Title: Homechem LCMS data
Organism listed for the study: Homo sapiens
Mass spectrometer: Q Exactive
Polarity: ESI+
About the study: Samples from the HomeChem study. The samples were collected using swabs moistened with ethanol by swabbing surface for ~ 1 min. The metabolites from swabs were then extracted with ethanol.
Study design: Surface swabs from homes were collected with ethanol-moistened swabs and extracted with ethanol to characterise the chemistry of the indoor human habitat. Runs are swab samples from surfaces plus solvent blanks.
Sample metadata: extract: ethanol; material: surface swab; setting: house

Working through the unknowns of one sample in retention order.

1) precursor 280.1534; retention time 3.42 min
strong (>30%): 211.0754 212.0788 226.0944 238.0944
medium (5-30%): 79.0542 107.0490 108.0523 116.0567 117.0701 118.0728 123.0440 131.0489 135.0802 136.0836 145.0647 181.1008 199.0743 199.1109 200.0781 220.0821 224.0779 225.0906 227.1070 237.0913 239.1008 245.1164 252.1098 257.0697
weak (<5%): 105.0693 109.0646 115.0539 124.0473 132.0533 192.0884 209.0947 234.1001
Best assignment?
Tentative composition C15H22NO4+. This scan alone may not settle the call. Much of the strong signal is not assigned to this ion.

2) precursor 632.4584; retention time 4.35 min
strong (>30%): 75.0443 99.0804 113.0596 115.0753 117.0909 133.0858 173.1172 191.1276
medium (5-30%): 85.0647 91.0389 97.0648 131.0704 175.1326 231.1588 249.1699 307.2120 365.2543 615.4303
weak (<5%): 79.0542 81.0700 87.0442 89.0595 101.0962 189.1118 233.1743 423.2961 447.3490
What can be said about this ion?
Tentatively CC(O)COC(C)COC(C)COC(COCC(C)OCC(C)OC(C)CO)COCC(C)OCC(C)OC(C)CO or a related isomer (C30H62O12, [M+NH4]+). Estimated probability 0.51.
Peak formulas, by exact mass: 615.4303 C30H63O12+; 307.2120 C15H31O6+; 249.1699 C12H25O5+; 231.1588 C12H23O4+; 191.1276 C9H19O4+; 175.1326 C9H19O3+; 173.1172 C9H17O3+; 133.0858 C6H13O3+; 131.0704 C6H11O3+; 117.0909 C6H13O2+; 115.0753 C6H11O2+; 113.0596 C6H9O2+; 99.0804 C6H11O+; 97.0648 C6H9O+; 91.0389 C3H7O3+; 85.0647 C5H9O+; 75.0443 C3H7O2+

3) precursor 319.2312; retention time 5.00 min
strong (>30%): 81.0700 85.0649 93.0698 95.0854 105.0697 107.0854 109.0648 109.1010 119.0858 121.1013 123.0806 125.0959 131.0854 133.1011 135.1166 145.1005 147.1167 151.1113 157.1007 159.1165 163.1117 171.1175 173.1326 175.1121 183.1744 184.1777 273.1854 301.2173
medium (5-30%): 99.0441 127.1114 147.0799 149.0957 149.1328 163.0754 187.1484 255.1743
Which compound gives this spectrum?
Candidate ion formulas, none certain: C17H35O3S+ 0.62. Top candidate: [M+H]+ of C17H34O3S. If C17H35O3S+: fragments: 187.1484 C14H19+, 183.1744 C12H23O+, 173.1326 C13H17+, 163.1117 C11H15O+, 159.1165 C12H15+, 151.1113 C10H15O+, 149.1328 C11H17+, 149.0957 C10H13O+, 147.1167 C11H15+, 145.1005 C11H13+, 135.1166 C10H15+, 133.1011 C10H13+, 131.0854 C10H11+, 127.1114 C8H15O+, 125.0959 C8H13O+, 123.0806 C8H11O+, 121.1013 C9H13+, 119.0858 C9H11+, 109.1010 C8H13+, 109.0648 C7H9O+, 107.0854 C8H11+, 105.0697 C8H9+, 99.0441 C5H7O2+, 95.0854 C7H11+, 93.0698 C7H9+, 85.0649 C5H9O+, 81.0700 C6H9+.

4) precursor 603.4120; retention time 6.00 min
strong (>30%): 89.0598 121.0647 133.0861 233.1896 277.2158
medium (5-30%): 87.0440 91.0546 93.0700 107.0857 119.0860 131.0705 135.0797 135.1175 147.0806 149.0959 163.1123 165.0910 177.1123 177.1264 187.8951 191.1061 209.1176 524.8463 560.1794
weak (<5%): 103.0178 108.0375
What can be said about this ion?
Tentatively Igepal CA, CC(C)(C)CC(C)(C)c1ccc(OCCOCCOCCOCCOCCOCCOCCOCCOCCO)cc1 (C32H58O10, [M+H]+). Estimated probability 0.55.
Peak formulas, by exact mass: 277.2158 C18H29O2+; 233.1896 C16H25O+; 209.1176 C12H17O3+; 191.1061 C12H15O2+; 177.1264 C12H17O+; 177.1123 C8H17O4+; 165.0910 C10H13O2+; 163.1123 C11H15O+; 149.0959 C10H13O+; 147.0806 C10H11O+; 135.1175 C10H15+; 135.0797 C9H11O+; 133.0861 C6H13O3+; 131.0705 C6H11O3+; 121.0647 C8H9O+; 119.0860 C9H11+; 107.0857 C8H11+; 93.0700 C7H9+; 91.0546 C7H7+; 89.0598 C4H9O2+; 87.0440 C4H7O2+
Candidates for C32H58O10 [M+H]+, with the chance of each: Igepal CA, CC(C)(C)CC(C)(C)c1ccc(OCCOCCOCCOCCOCCOCCOCCOCCOCCO)cc1: 55%; not listed: 45%
